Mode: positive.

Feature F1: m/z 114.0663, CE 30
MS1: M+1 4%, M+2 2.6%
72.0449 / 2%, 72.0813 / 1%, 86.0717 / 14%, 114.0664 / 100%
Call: Tentatively Creatinine, CN1CC(=O)NC1=N (C4H7N3O, [M+H]+). Eluted at 22.8 min.
Peak assignments: 72.0449: C3H6NO+ (loss of CH2N2) | 86.0717: C3H8N3+ (loss of CO) | 114.0664: C4H8N3O+ (precursor)
Possible structures for C4H7N3O [M+H]+ (probability): Creatinine, CN1CC(=O)NC1=N, p=59% | none of these, p=41%

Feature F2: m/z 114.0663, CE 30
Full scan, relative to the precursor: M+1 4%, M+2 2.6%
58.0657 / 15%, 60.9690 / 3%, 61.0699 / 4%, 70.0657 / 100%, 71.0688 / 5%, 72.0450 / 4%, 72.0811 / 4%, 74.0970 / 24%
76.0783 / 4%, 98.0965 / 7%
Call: Ion formula probably C4H8N3O+. This scan alone may not settle the call. Eluted at 22.8 min.

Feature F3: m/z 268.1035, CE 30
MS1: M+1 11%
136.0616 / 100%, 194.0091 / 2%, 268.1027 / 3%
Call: Tentatively Adenosine, Nc1ncnc2c1ncn2C1OC(CO)C(O)C1O (C10H13N5O4, [M+H]+). Likely class: Purine nucleosides. Eluted at 22.8 min.
Peak assignments: 136.0616: C5H6N5+ | 268.1027: C10H14N5O4+ (precursor)
Possible structures for C10H13N5O4 [M+H]+ (probability): Adenosine, Nc1ncnc2c1ncn2C1OC(CO)C(O)C1O, p=64% | none of these, p=36%

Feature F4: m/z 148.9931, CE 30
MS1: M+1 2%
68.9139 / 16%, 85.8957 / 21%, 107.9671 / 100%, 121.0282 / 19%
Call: Reads as inorganic or metal-containing ion. Eluted at 22.8 min.

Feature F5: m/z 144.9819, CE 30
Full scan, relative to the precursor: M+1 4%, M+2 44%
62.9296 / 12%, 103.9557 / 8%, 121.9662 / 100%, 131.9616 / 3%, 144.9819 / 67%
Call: Reads as inorganic or metal-containing ion. Eluted at 22.8 min.

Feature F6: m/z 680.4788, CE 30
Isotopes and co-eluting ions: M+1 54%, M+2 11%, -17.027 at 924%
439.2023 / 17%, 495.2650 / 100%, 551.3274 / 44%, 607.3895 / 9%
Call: Tentatively Tris(2,4-di-tert-butylphenyl)phosphate, CC(C)(C)c1ccc(OP(=O)(Oc2ccc(C(C)(C)C)cc2C(C)(C)C)Oc2ccc(C(C)(C)C)cc2C(C)(C)C)c(C(C)(C)C)c1 or a related isomer (C42H63O4P, [M+NH4]+). Eluted at 22.8 min.
Peak assignments: 439.2023: C26H32O4P+ | 495.2650: C30H40O4P+ | 551.3274: C34H48O4P+ | 607.3895: C38H56O4P+ (loss of C4H11N)
Possible structures for C42H63O4P [M+NH4]+ (probability): Tris(2,4-di-tert-butylphenyl)phosphate, CC(C)(C)c1ccc(OP(=O)(Oc2ccc(C(C)(C)C)cc2C(C)(C)C)Oc2ccc(C(C)(C)C)cc2C(C)(C)C)c(C(C)(C)C)c1, p=31% | none of these, p=69%

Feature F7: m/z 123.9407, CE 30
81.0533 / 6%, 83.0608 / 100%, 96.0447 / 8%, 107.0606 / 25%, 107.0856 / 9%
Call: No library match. No formula scored well. Eluted at 22.8 min.

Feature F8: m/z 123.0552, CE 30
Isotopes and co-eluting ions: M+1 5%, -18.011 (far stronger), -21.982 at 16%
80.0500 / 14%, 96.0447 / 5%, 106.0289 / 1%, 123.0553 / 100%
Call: Tentatively Nicotinamide, NC(=O)c1cccnc1 (C6H6N2O, [M+H]+). Eluted at 22.8 min.
Peak assignments: 80.0500: C5H6N+ (loss of HNCO) | 96.0447: C5H6NO+ (loss of HCN) | 106.0289: C6H4NO+ (loss of NH3) | 123.0553: C6H7N2O+ (precursor)
Possible structures for C6H6N2O [M+H]+ (probability): Nicotinamide, NC(=O)c1cccnc1, p=63% | none of these, p=37%

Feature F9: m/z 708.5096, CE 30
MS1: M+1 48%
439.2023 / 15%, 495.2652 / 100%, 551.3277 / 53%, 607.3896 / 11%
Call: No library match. Tentative formulas, best first: C44H71NO4P+, score 0.15. Eluted at 22.8 min.

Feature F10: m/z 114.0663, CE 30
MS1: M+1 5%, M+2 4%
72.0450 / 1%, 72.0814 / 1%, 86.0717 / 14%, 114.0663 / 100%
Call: Tentatively Creatinine, CN1CC(=O)NC1=N (C4H7N3O, [M+H]+). Eluted at 22.8 min.
Peak assignments: 72.0450: C3H6NO+ (loss of CH2N2) | 86.0717: C3H8N3+ (loss of CO) | 114.0663: C4H8N3O+ (precursor)
Possible structures for C4H7N3O [M+H]+ (probability): Creatinine, CN1CC(=O)NC1=N, p=59% | none of these, p=41%

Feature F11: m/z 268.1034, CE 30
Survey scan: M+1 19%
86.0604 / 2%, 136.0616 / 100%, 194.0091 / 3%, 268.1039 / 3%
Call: Tentatively Adenosine, Nc1ncnc2c1ncn2C1OC(CO)C(O)C1O (C10H13N5O4, [M+H]+). Eluted at 22.8 min.
Peak assignments: 136.0616: C5H6N5+ | 268.1039: C10H14N5O4+ (precursor)
Possible structures for C10H13N5O4 [M+H]+ (probability): Adenosine, Nc1ncnc2c1ncn2C1OC(CO)C(O)C1O, p=64% | none of these, p=36%

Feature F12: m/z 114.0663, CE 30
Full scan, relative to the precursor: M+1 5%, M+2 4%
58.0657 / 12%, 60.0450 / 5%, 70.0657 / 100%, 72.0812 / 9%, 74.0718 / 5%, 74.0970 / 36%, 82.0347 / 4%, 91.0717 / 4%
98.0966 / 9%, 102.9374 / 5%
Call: Ion formula probably C4H8N3O+. This scan alone may not settle the call. Eluted at 22.8 min.

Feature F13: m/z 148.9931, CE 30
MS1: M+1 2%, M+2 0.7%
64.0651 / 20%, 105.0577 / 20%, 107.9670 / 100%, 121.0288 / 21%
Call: Reads as inorganic or metal-containing ion. This scan alone may not settle the call. Eluted at 22.9 min.

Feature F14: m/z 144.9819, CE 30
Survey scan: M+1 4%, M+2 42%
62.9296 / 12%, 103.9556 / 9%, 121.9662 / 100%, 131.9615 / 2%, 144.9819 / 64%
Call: Reads as inorganic or metal-containing ion. Eluted at 22.9 min.

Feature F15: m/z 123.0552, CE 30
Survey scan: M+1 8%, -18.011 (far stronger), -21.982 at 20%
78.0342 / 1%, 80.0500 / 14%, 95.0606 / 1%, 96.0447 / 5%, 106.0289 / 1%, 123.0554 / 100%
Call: [M+H]+ of C6H6N2O, probably Nicotinamide, NC(=O)c1cccnc1. Eluted at 22.9 min.
Peak assignments: 78.0342: C5H4N+ (loss of CH3NO) | 80.0500: C5H6N+ (loss of HNCO) | 95.0606: C5H7N2+ (loss of CO) | 96.0447: C5H6NO+ (loss of HCN) | 106.0289: C6H4NO+ (loss of NH3) | 123.0554: C6H7N2O+ (precursor)
Possible structures for C6H6N2O [M+H]+ (probability): Nicotinamide, NC(=O)c1cccnc1, p=73% | none of these, p=27%

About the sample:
Source: Mus musculus
Instrument: Thermo Q Exactive HF-X Orbitrap
Study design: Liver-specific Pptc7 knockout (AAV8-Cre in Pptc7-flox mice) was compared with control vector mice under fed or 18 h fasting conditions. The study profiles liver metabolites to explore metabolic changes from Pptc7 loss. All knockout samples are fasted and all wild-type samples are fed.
Material: Liver
Treatment: fed (control)
Method: HILIC positive mode
Extract: acetonitrile/methanol/water 4/4/2
Genotype: wild type
Data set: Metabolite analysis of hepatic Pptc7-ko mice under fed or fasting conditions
